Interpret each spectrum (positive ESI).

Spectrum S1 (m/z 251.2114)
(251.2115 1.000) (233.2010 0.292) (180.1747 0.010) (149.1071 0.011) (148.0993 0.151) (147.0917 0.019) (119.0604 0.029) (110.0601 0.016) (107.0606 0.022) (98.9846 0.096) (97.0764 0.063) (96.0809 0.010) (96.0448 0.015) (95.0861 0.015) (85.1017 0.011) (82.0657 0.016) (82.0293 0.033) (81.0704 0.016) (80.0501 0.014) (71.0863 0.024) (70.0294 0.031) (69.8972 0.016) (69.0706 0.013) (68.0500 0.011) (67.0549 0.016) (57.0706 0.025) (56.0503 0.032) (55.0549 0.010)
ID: Tentative composition C15H27N2O+. Confidence 0.57. Energy setting: 27.5.
Chance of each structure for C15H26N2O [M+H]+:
  spartein-5-ol, OC1CCCN2CC3CC(CN4CCCCC34)C12 8%
  CCn1ccnc1CC1(O)CCC(C(C)C)CC1 3%
  something else 89%
Fragment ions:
  56.0503: C3H6N+
  57.0706: C4H9+
  67.0549: C5H7+
  69.0706: C5H9+
  70.0294: C3H4NO+
  71.0863: C5H11+
  80.0501: C5H6N+
  81.0704: C6H9+
  82.0293: C4H4NO+
  82.0657: C5H8N+
  95.0861: C7H11+
  96.0448: C5H6NO+
  97.0764: C5H9N2+
  107.0606: C6H7N2+
  110.0601: C6H8NO+
  119.0604: C7H7N2+
  148.0993: C9H12N2+•
  233.2010: C15H25N2+
  251.2115: C15H27N2O+ precursor

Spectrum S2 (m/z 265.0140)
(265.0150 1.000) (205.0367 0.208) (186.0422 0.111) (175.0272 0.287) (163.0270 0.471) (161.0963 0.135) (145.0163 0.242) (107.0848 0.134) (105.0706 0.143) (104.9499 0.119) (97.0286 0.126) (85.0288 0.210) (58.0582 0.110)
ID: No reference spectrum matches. No confident formula. Small ions: 97.0286 C5H5O2+, 85.0288 C4H5O2+. Energy setting: 27.5.

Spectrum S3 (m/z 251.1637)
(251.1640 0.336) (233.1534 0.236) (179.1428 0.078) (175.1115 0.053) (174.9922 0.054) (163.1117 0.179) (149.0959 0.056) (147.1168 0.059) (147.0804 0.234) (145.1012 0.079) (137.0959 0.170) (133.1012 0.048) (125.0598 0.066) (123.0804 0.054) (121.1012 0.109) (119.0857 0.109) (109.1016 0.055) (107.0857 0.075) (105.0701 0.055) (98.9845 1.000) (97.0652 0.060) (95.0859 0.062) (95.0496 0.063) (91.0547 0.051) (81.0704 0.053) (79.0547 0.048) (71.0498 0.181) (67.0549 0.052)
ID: Ion C15H23O3+, likely [M+H]+ of C15H22O3; structure open. Confidence 0.80. Energy setting: 27.5.
Fragment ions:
  67.0549: C5H7+
  71.0498: C4H7O+
  79.0547: C6H7+
  81.0704: C6H9+
  91.0547: C7H7+
  95.0496: C6H7O+
  95.0859: C7H11+
  97.0652: C6H9O+
  105.0701: C8H9+
  107.0857: C8H11+
  109.1016: C8H13+
  119.0857: C9H11+
  121.1012: C9H13+
  123.0804: C8H11O+
  125.0598: C7H9O2+
  133.1012: C10H13+
  137.0959: C9H13O+
  145.1012: C11H13+
  147.0804: C10H11O+
  147.1168: C11H15+
  149.0959: C10H13O+
  163.1117: C11H15O+
  175.1115: C12H15O+
  179.1428: C12H19O+
  233.1534: C15H21O2+
  251.1640: C15H23O3+ precursor

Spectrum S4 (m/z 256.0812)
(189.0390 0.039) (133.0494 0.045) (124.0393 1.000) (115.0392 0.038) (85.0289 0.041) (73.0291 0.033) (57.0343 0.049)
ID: Likely ribosylnicotinic acid, O=C([O-])c1ccc[n+](C2OC(CO)C(O)C2O)c1 (C11H14NO6, [M]+). Confidence 0.82. Energy setting: 27.5.
Chance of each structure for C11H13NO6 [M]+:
  ribosylnicotinic acid, O=C([O-])c1ccc[n+](C2OC(CO)C(O)C2O)c1 82%
  something else 18%
Fragment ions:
  57.0343: C3H5O+
  85.0289: C4H5O2+
  124.0393: C6H6NO2+
  133.0494: C5H9O4+

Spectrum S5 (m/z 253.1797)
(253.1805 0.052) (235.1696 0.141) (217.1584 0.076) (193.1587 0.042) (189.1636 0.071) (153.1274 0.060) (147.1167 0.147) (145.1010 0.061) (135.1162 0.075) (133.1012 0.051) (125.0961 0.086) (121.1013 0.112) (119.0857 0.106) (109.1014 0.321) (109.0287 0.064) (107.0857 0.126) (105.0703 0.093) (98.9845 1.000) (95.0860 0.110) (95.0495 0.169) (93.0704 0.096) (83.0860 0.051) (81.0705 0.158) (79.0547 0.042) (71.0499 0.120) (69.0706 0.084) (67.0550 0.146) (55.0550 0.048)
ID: Composition C15H25O3+; not identified further. Confidence 1.00. Energy setting: 27.5.
Fragment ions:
  55.0550: C4H7+
  67.0550: C5H7+
  69.0706: C5H9+
  71.0499: C4H7O+
  79.0547: C6H7+
  81.0705: C6H9+
  83.0860: C6H11+
  93.0704: C7H9+
  95.0495: C6H7O+
  95.0860: C7H11+
  105.0703: C8H9+
  107.0857: C8H11+
  109.0287: C6H5O2+
  109.1014: C8H13+
  119.0857: C9H11+
  121.1013: C9H13+
  125.0961: C8H13O+
  133.1012: C10H13+
  135.1162: C10H15+
  147.1167: C11H15+
  153.1274: C10H17O+
  189.1636: C14H21+
  193.1587: C13H21O+
  217.1584: C15H21O+
  235.1696: C15H23O2+
  253.1805: C15H25O3+ precursor

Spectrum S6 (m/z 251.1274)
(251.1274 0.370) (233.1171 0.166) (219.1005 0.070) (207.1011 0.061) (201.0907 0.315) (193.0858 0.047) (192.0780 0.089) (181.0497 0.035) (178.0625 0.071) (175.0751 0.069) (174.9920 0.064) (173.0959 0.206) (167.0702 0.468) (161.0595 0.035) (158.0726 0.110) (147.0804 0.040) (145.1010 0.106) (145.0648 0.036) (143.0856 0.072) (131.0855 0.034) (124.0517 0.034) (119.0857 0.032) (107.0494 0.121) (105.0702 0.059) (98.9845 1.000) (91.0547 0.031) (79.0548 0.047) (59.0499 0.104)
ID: Composition C14H19O4+; not identified further. Confidence 0.99. Energy setting: 27.5.
Fragment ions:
  59.0499: C3H7O+
  79.0548: C6H7+
  105.0702: C8H9+
  107.0494: C7H7O+
  143.0856: C11H11+
  145.1010: C11H13+
  147.0804: C10H11O+
  158.0726: C11H10O+•
  167.0702: C9H11O3+
  173.0959: C12H13O+
  175.0751: C11H11O2+
  193.0858: C11H13O3+
  201.0907: C13H13O2+
  207.1011: C12H15O3+
  233.1171: C14H17O3+
  251.1274: C14H19O4+ precursor

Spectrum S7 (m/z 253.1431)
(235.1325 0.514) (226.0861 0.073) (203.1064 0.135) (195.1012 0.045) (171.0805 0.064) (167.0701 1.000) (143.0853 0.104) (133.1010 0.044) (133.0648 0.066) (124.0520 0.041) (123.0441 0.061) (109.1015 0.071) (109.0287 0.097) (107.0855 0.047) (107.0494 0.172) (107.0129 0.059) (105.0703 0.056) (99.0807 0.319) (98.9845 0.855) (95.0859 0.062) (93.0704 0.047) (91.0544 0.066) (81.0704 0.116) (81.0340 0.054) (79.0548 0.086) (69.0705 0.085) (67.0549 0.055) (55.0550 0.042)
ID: Ion C14H21O4+, likely [M+H]+ of C14H20O4; structure open. Confidence 0.83. Energy setting: 27.5.
Fragment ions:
  55.0550: C4H7+
  67.0549: C5H7+
  69.0705: C5H9+
  79.0548: C6H7+
  81.0340: C5H5O+
  81.0704: C6H9+
  91.0544: C7H7+
  93.0704: C7H9+
  95.0859: C7H11+
  99.0807: C6H11O+
  105.0703: C8H9+
  107.0494: C7H7O+
  107.0855: C8H11+
  109.0287: C6H5O2+
  109.1015: C8H13+
  123.0441: C7H7O2+
  133.0648: C9H9O+
  133.1010: C10H13+
  143.0853: C11H11+
  167.0701: C9H11O3+
  171.0805: C12H11O+
  195.1012: C11H15O3+
  203.1064: C13H15O2+
  235.1325: C14H19O3+

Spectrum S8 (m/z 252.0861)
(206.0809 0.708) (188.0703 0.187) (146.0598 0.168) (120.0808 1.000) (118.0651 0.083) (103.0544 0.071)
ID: Likely n-carboxyacetyl-d-phenylalanine, O=C(O)CC(=O)NC(Cc1ccccc1)C(=O)O (C12H13NO5, [M+H]+). Confidence 0.75. Energy setting: 27.5.
Chance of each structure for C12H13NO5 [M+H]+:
  n-carboxyacetyl-d-phenylalanine, O=C(O)CC(=O)NC(Cc1ccccc1)C(=O)O 75%
  something else 25%
Fragment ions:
  103.0544: C8H7+
  118.0651: C8H8N+
  120.0808: C8H10N+ phenylalanine immonium
  146.0598: C9H8NO+
  188.0703: C11H10NO2+
  206.0809: C11H12NO3+

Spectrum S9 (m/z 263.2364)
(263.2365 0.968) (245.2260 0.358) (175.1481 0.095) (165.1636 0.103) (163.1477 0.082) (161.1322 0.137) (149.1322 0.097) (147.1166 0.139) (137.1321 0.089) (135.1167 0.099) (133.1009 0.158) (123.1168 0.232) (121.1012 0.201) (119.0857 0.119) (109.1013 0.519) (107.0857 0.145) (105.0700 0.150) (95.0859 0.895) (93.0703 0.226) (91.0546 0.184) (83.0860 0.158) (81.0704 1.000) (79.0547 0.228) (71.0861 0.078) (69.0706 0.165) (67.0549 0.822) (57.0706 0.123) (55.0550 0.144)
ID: Composition C18H31O+; not identified further. Confidence 1.00. Energy setting: 27.5.
Fragment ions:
  55.0550: C4H7+
  57.0706: C4H9+
  67.0549: C5H7+
  69.0706: C5H9+
  71.0861: C5H11+
  79.0547: C6H7+
  81.0704: C6H9+
  83.0860: C6H11+
  91.0546: C7H7+
  93.0703: C7H9+
  95.0859: C7H11+
  105.0700: C8H9+
  107.0857: C8H11+
  109.1013: C8H13+
  119.0857: C9H11+
  121.1012: C9H13+
  123.1168: C9H15+
  133.1009: C10H13+
  135.1167: C10H15+
  137.1321: C10H17+
  147.1166: C11H15+
  149.1322: C11H17+
  161.1322: C12H17+
  163.1477: C12H19+
  165.1636: C12H21+
  175.1481: C13H19+
  245.2260: C18H29+
  263.2365: C18H31O+ precursor

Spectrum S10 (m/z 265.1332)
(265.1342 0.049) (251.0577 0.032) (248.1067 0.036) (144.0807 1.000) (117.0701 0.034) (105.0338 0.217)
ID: Likely N-[2-(1H-indol-3-yl)ethyl]benzamide, O=C(NCCc1c[nH]c2ccccc12)c1ccccc1 (C17H16N2O, [M+H]+). Confidence 0.73. Energy setting: 27.5.
Chance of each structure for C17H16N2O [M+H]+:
  N-[2-(1H-indol-3-yl)ethyl]benzamide, O=C(NCCc1c[nH]c2ccccc12)c1ccccc1 73%
  something else 27%
Fragment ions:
  105.0338: C7H5O+ benzoyl
  144.0807: C10H10N+
  265.1342: C17H17N2O+ precursor

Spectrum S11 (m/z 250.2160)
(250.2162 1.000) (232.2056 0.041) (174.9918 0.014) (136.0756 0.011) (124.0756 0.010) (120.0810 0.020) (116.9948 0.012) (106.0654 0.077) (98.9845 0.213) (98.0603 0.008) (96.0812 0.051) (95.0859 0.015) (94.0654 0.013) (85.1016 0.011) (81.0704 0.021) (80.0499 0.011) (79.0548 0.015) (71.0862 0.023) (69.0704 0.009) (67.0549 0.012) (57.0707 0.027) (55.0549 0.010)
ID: Composition C16H28NO+; not identified further. Confidence 0.98. Energy setting: 27.5.
Fragment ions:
  55.0549: C4H7+
  57.0707: C4H9+
  67.0549: C5H7+
  69.0704: C5H9+
  71.0862: C5H11+
  79.0548: C6H7+
  80.0499: C5H6N+
  81.0704: C6H9+
  85.1016: C6H13+
  94.0654: C6H8N+
  95.0859: C7H11+
  96.0812: C6H10N+
  106.0654: C7H8N+
  120.0810: C8H10N+
  124.0756: C7H10NO+
  136.0756: C8H10NO+
  232.2056: C16H26N+
  250.2162: C16H28NO+ precursor

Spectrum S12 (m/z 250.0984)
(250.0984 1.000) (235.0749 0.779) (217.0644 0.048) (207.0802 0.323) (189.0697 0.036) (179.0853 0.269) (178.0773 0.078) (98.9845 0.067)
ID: Probably not a sample metabolite as such: calcium adduct ion, CaC11H18N2O2+. Confidence 0.67. Energy setting: 27.5.

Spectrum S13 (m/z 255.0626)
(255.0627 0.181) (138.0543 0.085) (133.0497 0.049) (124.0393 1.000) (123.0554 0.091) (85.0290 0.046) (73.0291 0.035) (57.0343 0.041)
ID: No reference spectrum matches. No confident formula. Small ions: 124.0393 C6H6NO2+, 123.0554 C6H7N2O+. Energy setting: 27.5.

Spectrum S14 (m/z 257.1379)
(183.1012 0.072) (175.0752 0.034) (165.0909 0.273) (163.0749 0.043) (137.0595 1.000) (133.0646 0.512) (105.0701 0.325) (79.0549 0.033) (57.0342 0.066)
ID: [M+H]+ of C13H20O5; best candidate, uncertain: 2-[4-(3-Hydroxypropyl)-2-methoxyphenoxy]-1,3-propanediol, COc1cc(CCCO)ccc1OC(CO)CO. Confidence 0.65. Energy setting: 27.5.
Chance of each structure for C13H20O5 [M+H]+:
  2-[4-(3-Hydroxypropyl)-2-methoxyphenoxy]-1,3-propanediol, COc1cc(CCCO)ccc1OC(CO)CO 65%
  something else 35%
Fragment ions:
  57.0342: C3H5O+
  105.0701: C8H9+
  133.0646: C9H9O+
  137.0595: C8H9O2+
  163.0749: C10H11O2+
  165.0909: C10H13O2+
  183.1012: C10H15O3+

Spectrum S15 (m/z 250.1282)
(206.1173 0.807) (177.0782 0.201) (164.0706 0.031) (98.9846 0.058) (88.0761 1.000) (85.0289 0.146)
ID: Ion C10H20NO6+, likely [M+H]+ of C10H19NO6; structure open. Confidence 0.82. Energy setting: 27.5.
Fragment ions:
  85.0289: C4H5O2+
  88.0761: C4H10NO+
  177.0782: C10H11NO2+•

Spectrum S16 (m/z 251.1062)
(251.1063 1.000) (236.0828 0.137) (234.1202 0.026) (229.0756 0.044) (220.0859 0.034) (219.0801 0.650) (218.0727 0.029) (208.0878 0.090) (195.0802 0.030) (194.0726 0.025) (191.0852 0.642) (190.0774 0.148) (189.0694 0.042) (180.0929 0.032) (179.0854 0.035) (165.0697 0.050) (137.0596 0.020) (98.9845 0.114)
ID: Ion C17H15O2+, likely [M+H]+ of C17H14O2; structure open. Confidence 0.73. Energy setting: 27.5.
Fragment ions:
  165.0697: C13H9+
  179.0854: C14H11+
  189.0694: C15H9+
  190.0774: C15H10+•
  191.0852: C15H11+
  195.0802: C14H11O+
  208.0878: C15H12O+•
  219.0801: C16H11O+
  236.0828: C16H12O2+•
  251.1063: C17H15O2+ precursor

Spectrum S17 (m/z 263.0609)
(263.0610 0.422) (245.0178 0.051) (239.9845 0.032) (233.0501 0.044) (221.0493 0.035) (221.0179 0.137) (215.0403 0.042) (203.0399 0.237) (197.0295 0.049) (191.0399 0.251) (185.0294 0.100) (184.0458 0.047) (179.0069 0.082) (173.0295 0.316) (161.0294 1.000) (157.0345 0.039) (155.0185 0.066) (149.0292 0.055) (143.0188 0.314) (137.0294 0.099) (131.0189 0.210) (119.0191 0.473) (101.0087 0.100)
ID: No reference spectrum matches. No confident formula. Mass differences fit C2H4O2 to 203.0399, C5H8O4 to 131.0189. Energy setting: 27.5.

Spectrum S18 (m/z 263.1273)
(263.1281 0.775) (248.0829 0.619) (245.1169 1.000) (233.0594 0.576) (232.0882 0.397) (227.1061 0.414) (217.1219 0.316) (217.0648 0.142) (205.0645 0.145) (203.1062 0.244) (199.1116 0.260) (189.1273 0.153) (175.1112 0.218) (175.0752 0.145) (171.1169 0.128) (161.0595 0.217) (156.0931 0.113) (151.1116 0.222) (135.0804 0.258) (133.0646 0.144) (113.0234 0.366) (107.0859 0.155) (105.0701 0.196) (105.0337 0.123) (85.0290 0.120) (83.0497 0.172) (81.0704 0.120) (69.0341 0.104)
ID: Ion C15H19O4+, likely [M+H]+ of C15H18O4; structure open. Confidence 0.84. Energy setting: 27.5.
Fragment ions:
  69.0341: C4H5O+
  81.0704: C6H9+
  83.0497: C5H7O+
  85.0290: C4H5O2+
  105.0337: C7H5O+
  105.0701: C8H9+
  107.0859: C8H11+
  113.0234: C5H5O3+
  133.0646: C9H9O+
  135.0804: C9H11O+
  151.1116: C10H15O+
  156.0931: C12H12+•
  161.0595: C10H9O2+
  171.1169: C13H15+
  175.0752: C11H11O2+
  175.1112: C12H15O+
  189.1273: C13H17O+
  199.1116: C14H15O+
  203.1062: C13H15O2+
  217.1219: C14H17O2+
  227.1061: C15H15O2+
  245.1169: C15H17O3+
  263.1281: C15H19O4+ precursor

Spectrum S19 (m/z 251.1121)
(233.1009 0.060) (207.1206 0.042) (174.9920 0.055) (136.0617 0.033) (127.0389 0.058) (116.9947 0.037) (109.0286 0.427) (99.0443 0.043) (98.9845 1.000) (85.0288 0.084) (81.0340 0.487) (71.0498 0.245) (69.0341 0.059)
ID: Ion C10H19O7+, likely [M+H]+ of C10H18O7; structure open. Confidence 0.93. Energy setting: 27.5.
Chance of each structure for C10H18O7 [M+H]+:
  [(2S,3R,5S,6R)-2,3,4,5,6-pentahydroxycyclohexyl] butanoate, CCCC(=O)OC1C(O)C(O)C(O)C(O)C1O 10%
  CC(C)C(=O)OC1C(O)C(O)C(O)C(O)C1O (in silico) 3%
  something else 87%
Fragment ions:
  69.0341: C4H5O+
  71.0498: C4H7O+
  81.0340: C5H5O+
  85.0288: C4H5O2+
  99.0443: C5H7O2+
  109.0286: C6H5O2+
  127.0389: C6H7O3+

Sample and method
Species named by the depositors: Houttuynia cordata
Instrument: Q Exactive
Project: Reference metabolome of Houttuynia cordata, several tissues, redundant spectra removed
